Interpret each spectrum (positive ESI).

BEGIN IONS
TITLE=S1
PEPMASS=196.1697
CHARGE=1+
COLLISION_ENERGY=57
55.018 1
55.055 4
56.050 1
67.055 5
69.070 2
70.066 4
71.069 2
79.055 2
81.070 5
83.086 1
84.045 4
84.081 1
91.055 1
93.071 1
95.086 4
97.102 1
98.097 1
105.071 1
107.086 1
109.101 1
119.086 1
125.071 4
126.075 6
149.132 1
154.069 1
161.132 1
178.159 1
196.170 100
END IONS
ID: Composition C12H22NO+; not identified further. Eluted at 1.1 min.
Annotated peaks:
m/z 55.018 C3H3O+
m/z 55.055 C4H7+
m/z 56.050 C3H6N+
m/z 67.055 C5H7+
m/z 69.070 C5H9+
m/z 70.066 C4H8N+
m/z 79.055 C6H7+
m/z 81.070 C6H9+
m/z 83.086 C6H11+
m/z 84.045 C4H6NO+
m/z 84.081 C5H10N+
m/z 91.055 C7H7+
m/z 93.071 C7H9+
m/z 95.086 C7H11+
m/z 97.102 C7H13+ loss of C5H9NO
m/z 98.097 C6H12N+ loss of C6H10O
m/z 105.071 C8H9+ loss of C4H13NO
m/z 107.086 C8H11+ loss of C4H11NO
m/z 109.101 C8H13+ loss of C4H9NO
m/z 119.086 C9H11+ loss of C3H11NO
m/z 149.132 C11H17+ loss of CH5NO
m/z 161.132 C12H17+ loss of H2O + NH3
m/z 178.159 C12H20N+ loss of H2O
m/z 196.170 precursor

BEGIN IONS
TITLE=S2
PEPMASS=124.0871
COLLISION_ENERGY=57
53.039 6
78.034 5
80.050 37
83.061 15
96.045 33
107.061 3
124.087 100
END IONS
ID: Composition C6H10N3+; not identified further. This scan alone may not settle the call. The spectrum may be mixed. Eluted at 1.1 min.
Annotated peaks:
m/z 53.039 C4H5+ loss of C2H5N3
m/z 78.034 C5H4N+ loss of CH6N2
m/z 80.050 C5H6N+ loss of CH4N2
m/z 83.061 C4H7N2+ loss of C2H3N
m/z 107.061 C6H7N2+ loss of NH3
m/z 124.087 precursor

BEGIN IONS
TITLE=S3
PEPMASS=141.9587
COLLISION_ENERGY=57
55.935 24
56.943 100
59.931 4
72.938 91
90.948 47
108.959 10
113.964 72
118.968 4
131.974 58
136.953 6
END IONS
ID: Likely inorganic or metal-containing ion. Eluted at 1.1 min.

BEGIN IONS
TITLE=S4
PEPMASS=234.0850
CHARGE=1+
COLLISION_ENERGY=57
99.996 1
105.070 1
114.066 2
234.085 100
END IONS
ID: Ion formula probably C9H13N3NaO3+. This ion alone may not settle the call. Eluted at 1.1 min.
Annotated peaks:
m/z 105.070 C8H9+
m/z 114.066 C4H8N3O+
m/z 234.085 precursor

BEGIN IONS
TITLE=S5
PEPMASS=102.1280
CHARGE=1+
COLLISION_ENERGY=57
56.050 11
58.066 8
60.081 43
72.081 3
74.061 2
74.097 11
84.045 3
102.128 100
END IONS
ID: Composition C6H16N+; not identified further. Likely class: Organonitrogen compounds. This scan alone may not settle the call. Eluted at 1.1 min.
Annotated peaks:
m/z 58.066 C3H8N+ loss of C3H8
m/z 60.081 C3H10N+ loss of C3H6
m/z 72.081 C4H10N+ loss of C2H6
m/z 74.097 C4H12N+ loss of C2H4
m/z 102.128 precursor

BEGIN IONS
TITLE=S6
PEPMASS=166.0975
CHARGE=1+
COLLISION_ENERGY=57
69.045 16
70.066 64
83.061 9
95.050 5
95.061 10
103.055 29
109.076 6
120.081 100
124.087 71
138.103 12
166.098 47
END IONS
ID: C8H12N3O+; most likely C8H11N3O as [M+H]+. No structure assigned. Eluted at 1.1 min.
Annotated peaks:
m/z 69.045 C3H5N2+ loss of C5H7NO
m/z 70.066 C4H8N+ loss of C4H4N2O
m/z 83.061 C4H7N2+ loss of C4H5NO
m/z 95.050 C6H7O+ loss of C2H5N3
m/z 95.061 C5H7N2+ loss of C3H5NO
m/z 109.076 C6H9N2+ loss of C2H3NO
m/z 124.087 C6H10N3+ loss of C2H2O
m/z 138.103 C7H12N3+ loss of CO
m/z 166.098 precursor

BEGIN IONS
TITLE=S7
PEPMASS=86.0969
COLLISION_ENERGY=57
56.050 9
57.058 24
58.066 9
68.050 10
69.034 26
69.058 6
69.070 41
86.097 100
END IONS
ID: Neutral losses: NH3 to 69.070, C2H4 to 58.066. Low-mass fragments fit 69.070 C5H9+, 58.066 C3H8N+. No confident formula. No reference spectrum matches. Eluted at 1.1 min.

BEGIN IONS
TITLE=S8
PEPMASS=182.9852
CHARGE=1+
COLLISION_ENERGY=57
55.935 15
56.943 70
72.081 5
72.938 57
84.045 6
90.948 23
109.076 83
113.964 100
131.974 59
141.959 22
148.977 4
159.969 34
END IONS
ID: Likely inorganic or metal-containing ion. Eluted at 1.1 min.

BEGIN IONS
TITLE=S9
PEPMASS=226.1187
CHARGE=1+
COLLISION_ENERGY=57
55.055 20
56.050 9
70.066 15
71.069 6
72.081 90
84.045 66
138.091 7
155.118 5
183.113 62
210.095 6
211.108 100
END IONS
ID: C10H16N3O3+; most likely C10H15N3O3 as [M+H]+. No structure assigned. Likely class: Carboxylic acids and derivatives. This scan alone may not settle the call. Eluted at 1.2 min.
Structure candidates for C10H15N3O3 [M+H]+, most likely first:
NC(=O)CCC1NC(=O)C2CCCN2C1=O (in silico), p=18%
NC(=O)C1CCC(=O)N2CCCC2C(=O)N1, p=4%
NC(=O)C1CCCN1C(=O)C1CCC(=O)N1, p=3%
something else, p=75%
Annotated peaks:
m/z 55.055 C4H7+
m/z 56.050 C3H6N+
m/z 70.066 C4H8N+
m/z 72.081 C4H10N+
m/z 84.045 C4H6NO+
m/z 138.091 C8H12NO+ loss of C2H4N2O2
m/z 155.118 C8H15N2O+ loss of C2HNO2
m/z 183.113 C9H15N2O2+ loss of HNCO

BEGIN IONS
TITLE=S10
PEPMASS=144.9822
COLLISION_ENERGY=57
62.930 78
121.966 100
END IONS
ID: Likely inorganic or metal-containing ion. Eluted at 1.2 min.

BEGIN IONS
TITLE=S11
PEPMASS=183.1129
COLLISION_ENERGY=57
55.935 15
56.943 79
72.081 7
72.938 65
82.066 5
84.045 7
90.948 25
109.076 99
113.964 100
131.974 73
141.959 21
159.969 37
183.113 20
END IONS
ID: Ion formula probably C9H15N2O2+. Possibly formed in the source. Much of the strong signal is not assigned to this ion. The spectrum may be mixed. Eluted at 1.2 min.

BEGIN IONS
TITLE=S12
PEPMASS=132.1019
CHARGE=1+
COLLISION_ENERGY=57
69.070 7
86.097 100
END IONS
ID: Tentatively Leucine, CC(C)CC(N)C(=O)O or a related isomer (C6H13NO2, [M+H]+). Likely class: Carboxylic acids and derivatives. Eluted at 1.2 min.
Structure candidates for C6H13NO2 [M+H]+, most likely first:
Leucine, CC(C)CC(N)C(=O)O, p=15%
Isoleucine, CCC(C)C(N)C(=O)O, p=10%
something else, p=75%
Annotated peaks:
m/z 69.070 C5H9+ loss of CH5NO2
m/z 86.097 C5H12N+ loss of CH2O2

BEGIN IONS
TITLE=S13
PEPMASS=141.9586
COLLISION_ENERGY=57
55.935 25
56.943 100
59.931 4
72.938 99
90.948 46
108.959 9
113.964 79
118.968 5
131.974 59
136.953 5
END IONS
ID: Likely inorganic or metal-containing ion. Eluted at 1.2 min.

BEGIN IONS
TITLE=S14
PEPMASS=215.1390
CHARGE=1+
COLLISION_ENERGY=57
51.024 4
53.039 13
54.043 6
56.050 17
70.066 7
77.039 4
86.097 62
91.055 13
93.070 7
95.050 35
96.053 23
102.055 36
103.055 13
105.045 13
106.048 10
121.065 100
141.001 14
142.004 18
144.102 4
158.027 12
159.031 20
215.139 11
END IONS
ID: Ion formula probably C10H19N2O3+. This scan alone may not settle the call. The spectrum may be mixed. Eluted at 1.2 min.
Annotated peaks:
m/z 51.024 C4H3+
m/z 53.039 C4H5+
m/z 56.050 C3H6N+
m/z 70.066 C4H8N+
m/z 77.039 C6H5+
m/z 86.097 C5H12N+
m/z 91.055 C7H7+
m/z 93.070 C7H9+
m/z 95.050 C6H7O+
m/z 102.055 C4H8NO2+
m/z 103.055 C8H7+
m/z 105.045 C6H5N2+
m/z 121.065 C8H9O+ loss of C2H10N2O2
m/z 144.102 C7H14NO2+ loss of C3H5NO
m/z 215.139 precursor

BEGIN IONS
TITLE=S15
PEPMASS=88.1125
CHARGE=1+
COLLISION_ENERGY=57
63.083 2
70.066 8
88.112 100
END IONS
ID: Composition C5H14N+; not identified further. This scan alone may not settle the call. Eluted at 1.2 min.

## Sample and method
Mass spectrometer: Thermo Q Exactive HF hybrid Orbitrap
Medium: Brain Heart Infusion
Run type: medium control
Treatment: Granisetronhydrochloride
Material: bacterial growth medium
Dose: 20 µM
Sample: sample source: bacterial growth media
Dataset: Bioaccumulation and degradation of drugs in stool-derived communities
